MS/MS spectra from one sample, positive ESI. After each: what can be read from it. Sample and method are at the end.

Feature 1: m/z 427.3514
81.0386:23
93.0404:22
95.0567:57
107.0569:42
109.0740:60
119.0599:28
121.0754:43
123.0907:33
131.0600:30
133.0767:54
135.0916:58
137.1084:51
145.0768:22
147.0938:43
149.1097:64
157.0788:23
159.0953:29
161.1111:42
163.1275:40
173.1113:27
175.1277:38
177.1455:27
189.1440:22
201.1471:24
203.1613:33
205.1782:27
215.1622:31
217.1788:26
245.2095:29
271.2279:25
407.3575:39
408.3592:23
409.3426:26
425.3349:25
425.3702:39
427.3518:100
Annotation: Small ions: 135.0916 C8H11N2+, 131.0600 C8H7N2+, 119.0599 C7H7N2+. Observed at 6.7 min.

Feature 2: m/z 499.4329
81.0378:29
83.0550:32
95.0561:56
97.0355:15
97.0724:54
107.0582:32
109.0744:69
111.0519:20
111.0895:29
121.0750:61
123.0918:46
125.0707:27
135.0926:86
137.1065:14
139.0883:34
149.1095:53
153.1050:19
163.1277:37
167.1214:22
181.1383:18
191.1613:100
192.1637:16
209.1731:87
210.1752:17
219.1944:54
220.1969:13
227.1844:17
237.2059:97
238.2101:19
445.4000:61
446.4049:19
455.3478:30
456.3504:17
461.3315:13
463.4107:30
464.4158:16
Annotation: Neutral losses: 2 H2O to 463.4107, 3 H2O to 445.4000. Small ions: 125.0707 C6H9N2O+, 123.0918 C7H11N2+. Observed at 6.7 min.

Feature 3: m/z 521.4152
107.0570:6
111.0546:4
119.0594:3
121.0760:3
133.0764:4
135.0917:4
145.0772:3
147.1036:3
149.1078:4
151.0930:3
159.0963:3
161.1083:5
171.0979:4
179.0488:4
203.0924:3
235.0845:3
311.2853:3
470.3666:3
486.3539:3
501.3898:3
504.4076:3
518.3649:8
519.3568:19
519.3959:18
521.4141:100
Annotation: Small ions: 149.1078 C9H13N2+, 135.0917 C8H11N2+, 121.0760 C7H9N2+. Observed at 6.7 min.

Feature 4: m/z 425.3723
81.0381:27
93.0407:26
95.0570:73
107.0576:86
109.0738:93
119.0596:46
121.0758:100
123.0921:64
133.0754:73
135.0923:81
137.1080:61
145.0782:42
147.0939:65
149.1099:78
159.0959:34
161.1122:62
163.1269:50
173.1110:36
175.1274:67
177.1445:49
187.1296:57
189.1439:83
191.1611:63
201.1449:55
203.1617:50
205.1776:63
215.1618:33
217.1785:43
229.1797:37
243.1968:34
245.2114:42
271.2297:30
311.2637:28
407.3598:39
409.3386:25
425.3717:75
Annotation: Neutral losses: H2O to 407.3598. Small ions: 123.0921 C7H11N2+, 121.0758 C7H9N2+. Observed at 6.7 min.

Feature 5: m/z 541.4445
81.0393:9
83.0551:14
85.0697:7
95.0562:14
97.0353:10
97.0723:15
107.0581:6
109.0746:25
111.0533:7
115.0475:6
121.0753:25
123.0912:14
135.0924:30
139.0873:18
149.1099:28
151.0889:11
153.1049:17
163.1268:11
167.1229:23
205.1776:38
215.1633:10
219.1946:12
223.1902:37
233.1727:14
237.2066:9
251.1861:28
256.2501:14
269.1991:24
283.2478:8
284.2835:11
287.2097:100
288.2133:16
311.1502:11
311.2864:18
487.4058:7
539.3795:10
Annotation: No confident match or formula. Observed at 6.7 min.

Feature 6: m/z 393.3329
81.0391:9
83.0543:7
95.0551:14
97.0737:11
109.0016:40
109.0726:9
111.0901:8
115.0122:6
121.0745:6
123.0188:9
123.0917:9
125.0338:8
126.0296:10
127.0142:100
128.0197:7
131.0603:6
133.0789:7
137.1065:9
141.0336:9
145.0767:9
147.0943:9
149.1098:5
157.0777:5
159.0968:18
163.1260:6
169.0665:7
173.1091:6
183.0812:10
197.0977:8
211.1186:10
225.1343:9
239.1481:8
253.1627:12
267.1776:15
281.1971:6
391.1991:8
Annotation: Small ions: 131.0603 C8H7N2+, 123.0917 C7H11N2+, 123.0188 C5H3N2O2+. Observed at 7.1 min.

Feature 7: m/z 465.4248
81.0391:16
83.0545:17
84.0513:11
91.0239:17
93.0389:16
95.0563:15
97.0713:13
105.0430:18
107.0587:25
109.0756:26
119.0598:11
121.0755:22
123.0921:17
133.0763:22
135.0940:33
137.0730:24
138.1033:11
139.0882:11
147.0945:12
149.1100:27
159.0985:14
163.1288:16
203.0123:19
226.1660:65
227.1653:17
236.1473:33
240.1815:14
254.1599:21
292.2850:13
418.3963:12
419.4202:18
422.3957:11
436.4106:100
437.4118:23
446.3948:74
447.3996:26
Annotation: Small ions: 123.0921 C7H11N2+, 121.0755 C7H9N2+, 109.0756 C6H9N2+. Observed at 7.1 min.

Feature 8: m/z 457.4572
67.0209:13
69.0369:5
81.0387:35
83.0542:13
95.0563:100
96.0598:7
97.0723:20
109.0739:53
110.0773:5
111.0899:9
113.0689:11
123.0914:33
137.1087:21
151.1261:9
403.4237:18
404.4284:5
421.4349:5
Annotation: Neutral losses: 3 H2O to 403.4237. Small ions: 123.0914 C7H11N2+. Observed at 7.3 min.

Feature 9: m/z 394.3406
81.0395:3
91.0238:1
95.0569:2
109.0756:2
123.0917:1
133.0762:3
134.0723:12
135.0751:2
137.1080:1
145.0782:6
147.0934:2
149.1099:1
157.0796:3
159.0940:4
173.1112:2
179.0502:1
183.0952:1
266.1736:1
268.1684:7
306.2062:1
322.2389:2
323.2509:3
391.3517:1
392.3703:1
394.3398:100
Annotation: Small ions: 123.0917 C7H11N2+, 109.0756 C6H9N2+. Observed at 7.3 min.

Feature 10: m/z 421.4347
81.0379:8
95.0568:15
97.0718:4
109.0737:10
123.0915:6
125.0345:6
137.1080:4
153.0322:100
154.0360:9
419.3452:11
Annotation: Small ions: 125.0345 C5H5N2O2+, 123.0915 C7H11N2+. Observed at 7.3 min.

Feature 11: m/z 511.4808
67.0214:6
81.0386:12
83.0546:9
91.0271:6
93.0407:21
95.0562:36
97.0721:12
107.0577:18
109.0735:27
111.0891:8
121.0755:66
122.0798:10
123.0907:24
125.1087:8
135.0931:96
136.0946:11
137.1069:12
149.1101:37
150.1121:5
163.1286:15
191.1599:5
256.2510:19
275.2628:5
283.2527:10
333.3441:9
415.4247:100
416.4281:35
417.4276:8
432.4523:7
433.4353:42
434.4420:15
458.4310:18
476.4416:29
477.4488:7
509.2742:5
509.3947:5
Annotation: Neutral losses: H2O + NH3 to 476.4416. Small ions: 137.1069 C8H13N2+, 121.0755 C7H9N2+. Observed at 7.4 min.

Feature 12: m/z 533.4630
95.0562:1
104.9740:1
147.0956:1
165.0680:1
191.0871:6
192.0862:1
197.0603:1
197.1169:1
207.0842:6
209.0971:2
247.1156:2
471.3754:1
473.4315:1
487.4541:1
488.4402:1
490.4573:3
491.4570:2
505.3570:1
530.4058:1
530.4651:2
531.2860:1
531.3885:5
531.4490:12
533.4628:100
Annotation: Neutral losses: HNCO to 490.4573, CH3NO to 488.4402. Observed at 7.4 min.

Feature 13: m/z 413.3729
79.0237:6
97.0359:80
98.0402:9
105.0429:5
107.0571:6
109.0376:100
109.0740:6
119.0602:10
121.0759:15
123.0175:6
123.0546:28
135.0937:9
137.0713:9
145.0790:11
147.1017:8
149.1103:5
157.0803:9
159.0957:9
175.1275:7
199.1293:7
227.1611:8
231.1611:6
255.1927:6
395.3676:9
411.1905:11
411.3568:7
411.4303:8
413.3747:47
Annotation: Small ions: 147.1017 C7H15O3+, 137.0713 C7H9N2O+, 121.0759 C7H9N2+, 119.0602 C7H7N2+. Observed at 8.0 min.

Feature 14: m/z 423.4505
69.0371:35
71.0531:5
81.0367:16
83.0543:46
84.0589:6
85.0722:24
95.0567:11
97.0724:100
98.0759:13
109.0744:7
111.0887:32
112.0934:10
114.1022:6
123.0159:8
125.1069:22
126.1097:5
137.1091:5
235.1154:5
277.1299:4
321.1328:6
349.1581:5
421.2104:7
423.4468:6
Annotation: Small ions: 125.1069 C7H13N2+, 114.1022 C5H12N3+. Observed at 8.1 min.

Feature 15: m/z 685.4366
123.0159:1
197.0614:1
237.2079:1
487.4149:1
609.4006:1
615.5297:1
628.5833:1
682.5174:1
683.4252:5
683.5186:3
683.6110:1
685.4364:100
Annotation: Ion formula C42H63NaO4P+; adduct and structure open. This ion alone may not settle the call. Observed at 8.2 min.

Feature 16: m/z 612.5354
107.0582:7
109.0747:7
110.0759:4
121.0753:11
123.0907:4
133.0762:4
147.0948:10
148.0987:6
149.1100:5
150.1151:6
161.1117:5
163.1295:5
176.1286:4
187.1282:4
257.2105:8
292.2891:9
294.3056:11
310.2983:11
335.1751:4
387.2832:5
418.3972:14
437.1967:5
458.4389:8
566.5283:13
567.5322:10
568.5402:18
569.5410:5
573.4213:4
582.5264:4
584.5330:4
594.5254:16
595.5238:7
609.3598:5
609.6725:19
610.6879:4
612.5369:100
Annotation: Neutral losses: CH2O2 to 566.5283. Observed at 9.0 min.

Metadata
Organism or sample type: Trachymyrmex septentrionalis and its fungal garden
Mass spectrometer: impact HD
Study design: Extracts of Trachymyrmex septentrionalis fungus gardens were collected on sampling trips in New Jersey (2017) and North Carolina (2019) and profiled by LC-MS/MS. The design is observational, comparing sampling region and garden chamber, with blanks, QC and standards included.
Run details: chamber: bottom; latitude and longitude as deposited: 39.71 N, 74.66 W; extract: dichloromethane:methanol 2:1; material: fungus garden
Dataset: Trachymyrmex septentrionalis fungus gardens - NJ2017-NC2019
